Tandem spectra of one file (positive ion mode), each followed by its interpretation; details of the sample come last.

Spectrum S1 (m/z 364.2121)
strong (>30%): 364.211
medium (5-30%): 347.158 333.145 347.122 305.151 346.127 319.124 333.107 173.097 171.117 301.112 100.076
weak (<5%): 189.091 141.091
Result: Tentative composition C20H30NO5+. (p = 0.77). It comes off at 268 s.
Peak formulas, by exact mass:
- 141.091 C8H13O2+
- 171.117 C13H15+
- 173.097 C12H13O+
- 189.091 C12H13O2+
- 364.211 C20H30NO5+ (precursor)

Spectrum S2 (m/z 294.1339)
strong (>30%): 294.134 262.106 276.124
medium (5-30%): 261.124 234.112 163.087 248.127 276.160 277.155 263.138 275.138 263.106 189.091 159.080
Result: Tentative composition C15H20NO5+. (p = 0.84). It comes off at 269 s.
Peak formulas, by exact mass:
- 159.080 C11H11O+
- 189.091 C12H13O2+
- 234.112 C13H16NO3+
- 276.124 C15H18NO4+
- 294.134 C15H20NO5+ (precursor)

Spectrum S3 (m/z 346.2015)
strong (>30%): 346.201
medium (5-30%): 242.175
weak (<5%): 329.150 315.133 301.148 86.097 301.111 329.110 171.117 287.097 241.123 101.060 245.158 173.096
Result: Tentative composition C20H28NO4+. (p = 0.84). It comes off at 278 s.
Peak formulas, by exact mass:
- 101.060 C5H9O2+
- 171.117 C13H15+
- 173.096 C12H13O+
- 241.123 C16H17O2+
- 242.175 C13H24NO3+
- 346.201 C20H28NO4+ (precursor)

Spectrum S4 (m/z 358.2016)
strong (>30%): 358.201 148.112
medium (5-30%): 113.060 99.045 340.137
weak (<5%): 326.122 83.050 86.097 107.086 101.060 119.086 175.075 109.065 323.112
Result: Tentative composition C21H28NO4+. (p = 0.89). It comes off at 266 s.
Peak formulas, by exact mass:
- 83.050 C5H7O+
- 86.097 C5H12N+
- 99.045 C5H7O2+
- 101.060 C5H9O2+
- 107.086 C8H11+
- 109.065 C7H9O+
- 113.060 C6H9O2+
- 119.086 C9H11+
- 148.112 C10H14N+
- 175.075 C11H11O2+
- 358.201 C21H28NO4+ (precursor)

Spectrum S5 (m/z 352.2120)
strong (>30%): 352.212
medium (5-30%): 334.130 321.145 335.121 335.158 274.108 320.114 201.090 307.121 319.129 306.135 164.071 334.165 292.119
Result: Tentative composition C19H30NO5+. This scan alone may not settle the call. It comes off at 268 s.

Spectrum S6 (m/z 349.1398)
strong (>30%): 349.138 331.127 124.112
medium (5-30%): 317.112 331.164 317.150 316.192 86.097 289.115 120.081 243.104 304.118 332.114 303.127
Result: Reads as metal adduct ion. (p = 0.52). It comes off at 265 s.

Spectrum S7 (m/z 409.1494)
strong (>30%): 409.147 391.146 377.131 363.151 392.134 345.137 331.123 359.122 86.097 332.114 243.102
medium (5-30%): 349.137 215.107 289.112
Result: Low-mass fragments fit 86.097 C5H12N+. No confident formula. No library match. It comes off at 270 s.

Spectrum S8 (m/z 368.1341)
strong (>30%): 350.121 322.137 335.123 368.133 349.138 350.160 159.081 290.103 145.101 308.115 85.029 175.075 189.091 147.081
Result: Tentative composition C17H22NO8+. This scan alone may not settle the call. (p = 0.70). It comes off at 267 s.
Peak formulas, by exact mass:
- 85.029 C4H5O2+
- 145.101 C11H13+
- 147.081 C10H11O+
- 159.081 C11H11O+
- 175.075 C11H11O2+
- 189.091 C12H13O2+
- 290.103 C15H16NO5+
- 368.133 C17H22NO8+ (precursor)

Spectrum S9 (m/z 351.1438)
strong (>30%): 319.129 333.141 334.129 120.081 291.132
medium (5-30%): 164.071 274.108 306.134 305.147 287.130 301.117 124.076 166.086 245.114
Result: Neutral losses: CH2O2 + H2O to 287.130. Low-mass fragments fit 124.076 C7H10NO+, 120.081 C8H10N+. No confident formula. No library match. It comes off at 277 s.

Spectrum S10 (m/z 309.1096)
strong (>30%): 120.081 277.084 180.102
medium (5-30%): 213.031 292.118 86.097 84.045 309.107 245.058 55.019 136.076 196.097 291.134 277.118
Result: Reads as metal adduct ion. (p = 0.51). It comes off at 263 s.

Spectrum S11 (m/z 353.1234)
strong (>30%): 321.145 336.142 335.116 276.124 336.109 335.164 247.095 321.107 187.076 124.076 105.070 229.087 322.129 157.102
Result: Likely formula C17H20O8 ([M+H]+, ion C17H21O8+). It comes off at 275 s.

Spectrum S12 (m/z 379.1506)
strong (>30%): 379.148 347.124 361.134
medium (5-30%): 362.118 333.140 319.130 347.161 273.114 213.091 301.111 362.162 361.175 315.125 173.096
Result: Neutral losses: C2H4O2 to 319.130. No confident formula. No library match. It comes off at 274 s.

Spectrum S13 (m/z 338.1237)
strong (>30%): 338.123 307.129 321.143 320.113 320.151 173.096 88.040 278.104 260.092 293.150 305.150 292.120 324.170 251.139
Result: Tentative composition C16H20NO7+. This scan alone may not settle the call. (p = 0.71). It comes off at 267 s.
Peak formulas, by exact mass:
- 88.040 C3H6NO2+
- 173.096 C12H13O+
- 260.092 C14H14NO4+
- 278.104 C14H16NO5+
- 292.120 C15H18NO5+
- 320.113 C16H18NO6+
- 338.123 C16H20NO7+ (precursor)

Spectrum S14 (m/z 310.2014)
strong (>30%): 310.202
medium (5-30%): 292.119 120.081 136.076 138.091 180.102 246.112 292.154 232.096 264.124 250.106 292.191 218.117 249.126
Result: Ion formula C17H28NO4+; adduct and structure open. It comes off at 274 s.

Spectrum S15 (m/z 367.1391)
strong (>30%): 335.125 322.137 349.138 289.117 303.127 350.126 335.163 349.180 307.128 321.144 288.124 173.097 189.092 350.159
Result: Ion formula C18H23O8+; adduct and structure open. May be an in-source fragment. It comes off at 268 s.

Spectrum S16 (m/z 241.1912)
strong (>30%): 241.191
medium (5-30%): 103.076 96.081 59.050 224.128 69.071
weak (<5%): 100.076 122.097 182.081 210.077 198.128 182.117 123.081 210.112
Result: Neutral losses: C3H9N to 182.117. Low-mass fragments fit 122.097 C8H12N+, 103.076 C5H11O2+, 100.076 C5H10NO+, 96.081 C6H10N+, 69.071 C5H9+. No confident formula. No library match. It comes off at 273 s.

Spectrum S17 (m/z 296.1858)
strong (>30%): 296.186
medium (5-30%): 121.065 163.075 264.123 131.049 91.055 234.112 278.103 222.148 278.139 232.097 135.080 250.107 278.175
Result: Likely formula C16H25NO4 ([M+H]+, ion C16H26NO4+). (p = 0.72). It comes off at 262 s.
Peak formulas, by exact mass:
- 91.055 C7H7+
- 121.065 C8H9O+
- 131.049 C9H7O+
- 135.080 C9H11O+
- 163.075 C10H11O2+
- 234.112 C13H16NO3+
- 278.175 C16H24NO3+
- 296.186 C16H26NO4+ (precursor)

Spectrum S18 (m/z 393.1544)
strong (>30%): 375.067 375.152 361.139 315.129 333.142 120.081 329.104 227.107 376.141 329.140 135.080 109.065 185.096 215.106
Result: Neutral losses: CH2O2 + H2O to 329.140. Low-mass fragments fit 120.081 C8H10N+, 109.065 C7H9O+. No confident formula. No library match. It comes off at 276 s.

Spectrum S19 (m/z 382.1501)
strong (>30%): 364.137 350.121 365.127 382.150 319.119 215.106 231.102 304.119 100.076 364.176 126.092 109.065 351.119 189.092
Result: Reads as calcium adduct ion (CaC13H27N4O5Na+). (p = 0.59). It comes off at 272 s.

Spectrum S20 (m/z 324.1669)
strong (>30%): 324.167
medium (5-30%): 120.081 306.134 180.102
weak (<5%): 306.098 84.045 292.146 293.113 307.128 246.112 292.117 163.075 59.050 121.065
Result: Low-mass fragments fit 121.065 C8H9O+, 120.081 C8H10N+, 84.045 C4H6NO+. No confident formula. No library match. It comes off at 273 s.

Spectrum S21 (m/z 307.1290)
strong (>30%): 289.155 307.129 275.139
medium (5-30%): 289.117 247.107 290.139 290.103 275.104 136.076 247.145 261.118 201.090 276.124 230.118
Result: Tentative composition C15H19N2O5+. This scan alone may not settle the call. It comes off at 265 s.

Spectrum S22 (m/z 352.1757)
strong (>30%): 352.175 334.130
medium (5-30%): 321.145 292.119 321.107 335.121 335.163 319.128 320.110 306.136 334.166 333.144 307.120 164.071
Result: Ion formula C18H26NO6+; adduct and structure open. (p = 0.95). It comes off at 271 s.
Peak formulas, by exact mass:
- 164.071 C9H10NO2+
- 292.119 C15H18NO5+
- 334.166 C18H24NO5+
- 352.175 C18H26NO6+ (precursor)

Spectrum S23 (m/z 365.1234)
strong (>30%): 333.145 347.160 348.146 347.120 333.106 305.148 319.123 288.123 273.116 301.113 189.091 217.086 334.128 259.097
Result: Ion formula C18H21O8+; adduct and structure open. This scan alone may not settle the call. It comes off at 275 s.

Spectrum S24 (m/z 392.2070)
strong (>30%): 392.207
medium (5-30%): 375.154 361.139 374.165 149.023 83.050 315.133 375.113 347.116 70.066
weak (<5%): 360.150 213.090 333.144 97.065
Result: Ion formula C21H30NO6+; adduct and structure open. It comes off at 264 s.

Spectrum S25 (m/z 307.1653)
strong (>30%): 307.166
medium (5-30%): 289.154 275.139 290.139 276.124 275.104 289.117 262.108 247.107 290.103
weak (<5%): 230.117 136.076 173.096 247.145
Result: Likely formula C16H22N2O4 ([M+H]+, ion C16H23N2O4+). (p = 0.84). It comes off at 265 s.
Peak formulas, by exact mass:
- 136.076 C8H10NO+
- 173.096 C12H13O+
- 247.145 C14H19N2O2+
- 262.108 C14H16NO4+
- 275.139 C15H19N2O3+
- 276.124 C15H18NO4+
- 290.139 C16H20NO4+
- 307.166 C16H23N2O4+ (precursor)

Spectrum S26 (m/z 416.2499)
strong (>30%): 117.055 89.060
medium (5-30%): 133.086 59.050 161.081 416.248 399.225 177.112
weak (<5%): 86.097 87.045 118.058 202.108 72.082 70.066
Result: Tentatively COC(=O)COCCOCCOCCOCCOCCOCCOCCO (C17H34O10, [M+NH4]+). (p = 0.68). It comes off at 272 s.
Structure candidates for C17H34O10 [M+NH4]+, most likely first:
- 68% COC(=O)COCCOCCOCCOCCOCCOCCOCCO
- 4% O=C(O)CCOCCOCCOCCOCCOCCOCCOCCO
- 28% none of these
Peak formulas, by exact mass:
- 59.050 C3H7O+
- 87.045 C4H7O2+
- 89.060 C4H9O2+
- 117.055 C5H9O3+
- 161.081 C7H13O4+
- 177.112 C8H17O4+
- 399.225 C17H35O10+
- 416.248 C17H38NO10+ (precursor)

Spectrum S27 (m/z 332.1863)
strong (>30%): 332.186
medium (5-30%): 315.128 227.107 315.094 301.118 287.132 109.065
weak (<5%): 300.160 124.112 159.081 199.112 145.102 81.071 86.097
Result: Tentative composition C19H26NO4+. (p = 0.72). It comes off at 272 s.
Peak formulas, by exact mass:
- 81.071 C6H9+
- 109.065 C7H9O+
- 145.102 C11H13+
- 159.081 C11H11O+
- 199.112 C14H15O+
- 227.107 C15H15O2+
- 300.160 C18H22NO3+
- 332.186 C19H26NO4+ (precursor)

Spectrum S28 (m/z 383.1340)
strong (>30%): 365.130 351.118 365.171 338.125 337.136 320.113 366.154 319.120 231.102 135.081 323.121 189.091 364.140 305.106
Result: Likely formula C18H22O9 ([M+H]+, ion C18H23O9+). (p = 0.88). It comes off at 266 s.
Peak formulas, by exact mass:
- 135.081 C9H11O+
- 189.091 C12H13O2+
- 231.102 C14H15O3+

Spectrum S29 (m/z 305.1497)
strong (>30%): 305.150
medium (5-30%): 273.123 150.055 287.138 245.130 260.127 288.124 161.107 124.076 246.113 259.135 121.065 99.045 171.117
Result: Tentative composition C16H21N2O4+. (p = 0.78). It comes off at 278 s.
Structure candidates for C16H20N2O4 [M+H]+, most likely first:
- 11% Tomaymycin, CC=C1CC2C(OC)Nc3cc(O)c(OC)cc3C(=O)N2C1
- 89% none of these
Peak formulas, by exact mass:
- 99.045 C5H7O2+
- 121.065 C8H9O+
- 124.076 C7H10NO+
- 150.055 C8H8NO2+
- 161.107 C10H13N2+
- 171.117 C13H15+
- 245.130 C14H17N2O2+
- 246.113 C14H16NO3+
- 273.123 C15H17N2O3+
- 288.124 C16H18NO4+
- 305.150 C16H21N2O4+ (precursor)

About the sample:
Listed for the study as a whole: Synechococcus, environmental samples
MS platform: Q Exactive
Method: Pos mode, MS2
Project: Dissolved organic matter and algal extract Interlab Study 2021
